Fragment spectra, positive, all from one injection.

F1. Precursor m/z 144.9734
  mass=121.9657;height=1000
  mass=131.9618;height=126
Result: Likely inorganic or metal-containing ion. Observed at 10.3 min.

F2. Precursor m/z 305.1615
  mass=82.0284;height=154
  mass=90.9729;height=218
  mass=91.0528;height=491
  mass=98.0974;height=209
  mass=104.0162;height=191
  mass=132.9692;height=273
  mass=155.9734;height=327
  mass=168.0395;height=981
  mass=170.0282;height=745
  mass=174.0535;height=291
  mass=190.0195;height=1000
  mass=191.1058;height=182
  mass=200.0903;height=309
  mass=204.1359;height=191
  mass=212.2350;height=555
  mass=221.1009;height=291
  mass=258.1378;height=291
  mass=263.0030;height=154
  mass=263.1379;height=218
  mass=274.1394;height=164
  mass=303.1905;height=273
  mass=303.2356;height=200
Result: Low-mass fragments fit 168.0395 C6H6N3O3+, 82.0284 C4H4NO+. Observed at 10.3 min.

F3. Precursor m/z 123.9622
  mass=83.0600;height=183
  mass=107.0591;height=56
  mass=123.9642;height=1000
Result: Likely inorganic or metal-containing ion. A better scan would help confirm this. Observed at 10.2 min.

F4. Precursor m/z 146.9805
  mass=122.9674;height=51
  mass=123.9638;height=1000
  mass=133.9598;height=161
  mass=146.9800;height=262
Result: Likely inorganic or metal-containing ion. Observed at 10.3 min.

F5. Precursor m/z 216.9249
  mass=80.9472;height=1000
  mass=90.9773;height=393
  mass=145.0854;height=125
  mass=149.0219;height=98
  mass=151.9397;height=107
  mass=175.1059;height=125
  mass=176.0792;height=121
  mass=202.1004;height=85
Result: Likely inorganic or metal-containing ion. Observed at 9.9 min.

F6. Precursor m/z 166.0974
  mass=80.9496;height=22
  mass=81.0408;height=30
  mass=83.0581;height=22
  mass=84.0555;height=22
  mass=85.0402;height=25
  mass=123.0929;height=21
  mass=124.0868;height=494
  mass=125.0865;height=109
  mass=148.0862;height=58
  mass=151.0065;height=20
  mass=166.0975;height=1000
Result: Ion C8H12N3O+, likely [M+H]+ of C8H11N3O; structure open. Observed at 10.2 min.
Candidates for C8H11N3O [M+H]+, with the chance of each: 9% N-(2,5-dimethylpyrimidin-4-yl)acetamide, CC(=O)Nc1nc(C)ncc1C (in silico) | 4% CC(=O)Nc1cnc(C)nc1C (in silico) | 4% CC(=O)Nc1nc(C)cnc1C (in silico) | 83% not listed
Fragment ions: 84.0555 C3H6N3+ (C5H6O lost) | 85.0402 C3H5N2O+ (C5H7N lost) | 124.0868 C6H10N3+ (C2H2O lost) | 148.0862 C8H10N3+ (H2O lost) | 166.0975 C8H12N3O+ (precursor)

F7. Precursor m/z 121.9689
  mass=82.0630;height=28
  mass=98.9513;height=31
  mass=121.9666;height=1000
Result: Likely inorganic or metal-containing ion. A better scan would help confirm this. Observed at 10.1 min.

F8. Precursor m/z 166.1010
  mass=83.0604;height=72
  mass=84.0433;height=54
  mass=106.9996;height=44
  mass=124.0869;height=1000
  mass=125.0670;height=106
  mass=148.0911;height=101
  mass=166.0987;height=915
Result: Neutral losses: H2O to 148.0911. Observed at 10.0 min.

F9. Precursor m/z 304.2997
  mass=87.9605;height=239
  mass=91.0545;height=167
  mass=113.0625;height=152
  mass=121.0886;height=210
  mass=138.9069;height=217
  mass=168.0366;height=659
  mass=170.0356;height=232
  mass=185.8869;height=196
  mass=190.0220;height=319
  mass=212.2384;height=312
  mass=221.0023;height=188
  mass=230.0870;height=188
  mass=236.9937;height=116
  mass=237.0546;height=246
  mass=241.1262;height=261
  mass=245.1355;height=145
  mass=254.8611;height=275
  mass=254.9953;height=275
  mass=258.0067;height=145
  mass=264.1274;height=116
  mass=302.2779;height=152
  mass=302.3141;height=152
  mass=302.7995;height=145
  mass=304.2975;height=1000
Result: Ion formula probably C21H38N+. A better scan would help confirm this. Some main peaks are unassigned, so the spectrum may be mixed. Observed at 10.0 min.

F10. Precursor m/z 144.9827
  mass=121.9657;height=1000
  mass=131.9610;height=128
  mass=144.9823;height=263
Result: Likely inorganic or metal-containing ion. Observed at 10.2 min.

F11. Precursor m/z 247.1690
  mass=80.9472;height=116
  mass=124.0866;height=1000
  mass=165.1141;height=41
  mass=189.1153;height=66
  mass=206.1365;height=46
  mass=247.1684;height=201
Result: Ion formula probably C16H23O2+. A better scan would help confirm this. Some main peaks are unassigned, so the spectrum may be mixed. Observed at 10.0 min.

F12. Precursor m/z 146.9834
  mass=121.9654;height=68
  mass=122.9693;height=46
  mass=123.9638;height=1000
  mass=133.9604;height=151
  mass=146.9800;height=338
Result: Likely inorganic or metal-containing ion. Observed at 10.3 min.

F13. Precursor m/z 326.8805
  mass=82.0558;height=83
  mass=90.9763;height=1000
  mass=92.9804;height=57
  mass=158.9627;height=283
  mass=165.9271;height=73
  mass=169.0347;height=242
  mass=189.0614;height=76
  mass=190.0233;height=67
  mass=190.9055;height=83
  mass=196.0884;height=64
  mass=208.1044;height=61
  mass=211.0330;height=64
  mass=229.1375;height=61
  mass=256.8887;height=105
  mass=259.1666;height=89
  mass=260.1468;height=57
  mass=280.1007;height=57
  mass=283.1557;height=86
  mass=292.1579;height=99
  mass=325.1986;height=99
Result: Likely inorganic or metal-containing ion. A better scan would help confirm this. Observed at 10.0 min.

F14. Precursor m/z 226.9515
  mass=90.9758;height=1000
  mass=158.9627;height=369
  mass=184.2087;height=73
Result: Likely salt cluster ion: C3H3O6Na4+. Observed at 10.2 min.

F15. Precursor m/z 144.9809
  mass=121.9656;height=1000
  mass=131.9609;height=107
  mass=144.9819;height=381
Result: Likely inorganic or metal-containing ion. Observed at 10.0 min.

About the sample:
Instrument: maXis
Study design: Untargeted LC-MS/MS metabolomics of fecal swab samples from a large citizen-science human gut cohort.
Sample: run type: blank
Project: AmericanGut3K dataset
